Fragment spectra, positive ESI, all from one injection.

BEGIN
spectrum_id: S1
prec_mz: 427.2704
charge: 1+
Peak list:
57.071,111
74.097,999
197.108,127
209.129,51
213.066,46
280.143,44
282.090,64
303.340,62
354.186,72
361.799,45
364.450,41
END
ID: Formula candidates: C24H35N4O3+ (46% of fragment height). By mass alone: 74.097 C4H12N+. Elutes at 189 s.

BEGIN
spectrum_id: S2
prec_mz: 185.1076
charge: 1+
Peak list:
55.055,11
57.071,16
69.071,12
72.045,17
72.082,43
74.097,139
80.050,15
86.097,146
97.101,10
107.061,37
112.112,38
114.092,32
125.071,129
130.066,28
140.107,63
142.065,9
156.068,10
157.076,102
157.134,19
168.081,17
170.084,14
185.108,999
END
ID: Likely formula C12H12N2 ([M+H]+, ion C12H13N2+). Elutes at 190 s.

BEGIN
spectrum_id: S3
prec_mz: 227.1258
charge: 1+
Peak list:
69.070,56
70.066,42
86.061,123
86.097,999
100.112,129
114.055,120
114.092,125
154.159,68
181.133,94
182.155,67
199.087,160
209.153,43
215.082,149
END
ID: By mass alone: 86.097 C5H12N+, 69.070 C5H9+. Often a marker: 86.097 (leucine or isoleucine immonium); isomers are possible. Elutes at 192 s.

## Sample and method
Organism or sample type: Bacillus subtilis
Study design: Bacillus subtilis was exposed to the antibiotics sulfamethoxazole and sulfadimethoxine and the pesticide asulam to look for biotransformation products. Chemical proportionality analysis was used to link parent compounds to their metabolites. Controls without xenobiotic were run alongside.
Sample metadata: treatment: untreated control
Project: ChemProp2-Xenobiotic Metabolism
MassIVE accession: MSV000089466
